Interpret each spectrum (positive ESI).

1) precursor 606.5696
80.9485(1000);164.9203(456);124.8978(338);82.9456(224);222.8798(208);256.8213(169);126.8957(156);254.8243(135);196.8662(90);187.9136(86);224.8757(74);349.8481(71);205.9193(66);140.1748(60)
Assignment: Likely inorganic or metal-containing ion. Confidence 0.65. Retention 0.6 min.

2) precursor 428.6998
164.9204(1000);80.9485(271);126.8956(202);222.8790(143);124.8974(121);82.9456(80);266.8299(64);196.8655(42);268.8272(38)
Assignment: Likely inorganic or metal-containing ion. Confidence 0.65. Retention 0.6 min.

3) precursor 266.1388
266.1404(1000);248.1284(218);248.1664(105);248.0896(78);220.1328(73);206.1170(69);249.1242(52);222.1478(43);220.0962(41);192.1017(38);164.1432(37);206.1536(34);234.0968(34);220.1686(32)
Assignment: Reads as calcium adduct ion (CaC11H25NO2Na+). Confidence 0.70. Retention 0.6 min.

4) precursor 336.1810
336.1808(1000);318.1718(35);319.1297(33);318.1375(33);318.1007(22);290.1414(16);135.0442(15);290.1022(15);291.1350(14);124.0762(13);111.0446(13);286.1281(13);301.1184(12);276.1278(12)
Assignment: Tentative composition C18H26NO5+. This scan alone may not settle the call. Confidence 0.80. Retention 0.7 min.
Peak formulas, by exact mass: 336.1808: precursor; 318.1718: C18H24NO4+ (H2O lost); 135.0442: C8H7O2+; 124.0762: C7H10NO+; 111.0446: C6H7O2+

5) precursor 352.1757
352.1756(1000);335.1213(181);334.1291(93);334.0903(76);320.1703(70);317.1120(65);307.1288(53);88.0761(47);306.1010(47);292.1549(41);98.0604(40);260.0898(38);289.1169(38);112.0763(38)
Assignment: Mass differences fit C2H4O2 to 292.1549. Low-mass fragments fit 112.0763 C6H10NO+, 98.0604 C5H8NO+, 88.0761 C4H10NO+. Retention 0.7 min.

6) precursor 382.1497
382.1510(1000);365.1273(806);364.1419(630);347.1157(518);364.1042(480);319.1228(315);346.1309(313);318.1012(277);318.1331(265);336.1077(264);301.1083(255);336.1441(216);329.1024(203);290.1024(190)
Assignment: The ion is C18H24NO8+. Retention 2.9 min.

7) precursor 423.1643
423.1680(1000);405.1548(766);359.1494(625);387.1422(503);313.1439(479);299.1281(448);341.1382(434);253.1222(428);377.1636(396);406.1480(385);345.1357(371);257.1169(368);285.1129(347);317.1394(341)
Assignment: Likely formula C21H26O9 ([M+H]+, ion C21H27O9+). Confidence 0.89. Retention 5.1 min.
Peak formulas, by exact mass: 423.1680: precursor; 405.1548: C21H25O8+ (H2O lost); 359.1494: C20H23O6+ (CH2O2 + H2O lost); 341.1382: C20H21O5+ (CH6O4 lost); 317.1394: C18H21O5+ (C3H6O4 lost); 313.1439: C19H21O4+ (C2H6O5 lost); 299.1281: C18H19O4+ (C3H8O5 lost); 285.1129: C17H17O4+ (C4H10O5 lost); 253.1222: C17H17O2+ (C4H10O7 lost)

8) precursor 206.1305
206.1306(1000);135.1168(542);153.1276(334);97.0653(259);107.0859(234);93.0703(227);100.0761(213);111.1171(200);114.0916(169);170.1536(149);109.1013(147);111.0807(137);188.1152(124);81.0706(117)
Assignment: Tentative composition C10H21ClNO+. Confidence 0.80. Retention 8.6 min.
Peak formulas, by exact mass: 206.1306: precursor; 170.1536: C10H20NO+ (HCl lost); 114.0916: C6H12NO+ (C4H9Cl lost); 111.1171: C8H15+ (C2H6ClNO lost); 111.0807: C7H11O+ (C3H10ClN lost); 109.1013: C8H13+ (C2H8ClNO lost); 107.0859: C8H11+ (C2H10ClNO lost); 100.0761: C5H10NO+ (C5H11Cl lost); 97.0653: C6H9O+ (C4H12ClN lost); 93.0703: C7H9+ (C3H12ClNO lost); 81.0706: C6H9+ (C4H12ClNO lost)

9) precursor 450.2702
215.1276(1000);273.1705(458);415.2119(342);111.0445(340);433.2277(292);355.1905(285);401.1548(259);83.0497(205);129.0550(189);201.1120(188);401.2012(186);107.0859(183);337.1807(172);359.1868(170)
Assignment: Likely formula C21H36O9 ([M+NH4]+, ion C21H40NO9+). This scan alone may not settle the call. Confidence 0.90. Retention 9.2 min.
Peak formulas, by exact mass: 273.1705: C14H25O5+ (C7H15NO4 lost); 215.1276: C11H19O4+; 201.1120: C10H17O4+; 129.0550: C6H9O3+; 111.0445: C6H7O2+; 107.0859: C8H11+; 83.0497: C5H7O+

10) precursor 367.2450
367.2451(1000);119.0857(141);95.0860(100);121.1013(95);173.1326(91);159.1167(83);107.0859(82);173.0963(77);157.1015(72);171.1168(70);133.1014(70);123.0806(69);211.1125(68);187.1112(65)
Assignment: Tentative composition C19H36NaO5+. This ion alone may not settle the call. Confidence 0.70. Retention 10.1 min.
Peak formulas, by exact mass: 367.2451: precursor; 173.1326: C13H17+ (C6H19NaO5 lost); 173.0963: C12H13O+ (C7H23NaO4 lost); 171.1168: C13H15+ (C6H21NaO5 lost); 159.1167: C12H15+; 157.1015: C12H13+; 133.1014: C10H13+; 123.0806: C8H11O+; 121.1013: C9H13+; 119.0857: C9H11+; 107.0859: C8H11+; 95.0860: C7H11+

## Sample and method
Source given for the study: environmental samples
MS platform: Q Exactive
Preparation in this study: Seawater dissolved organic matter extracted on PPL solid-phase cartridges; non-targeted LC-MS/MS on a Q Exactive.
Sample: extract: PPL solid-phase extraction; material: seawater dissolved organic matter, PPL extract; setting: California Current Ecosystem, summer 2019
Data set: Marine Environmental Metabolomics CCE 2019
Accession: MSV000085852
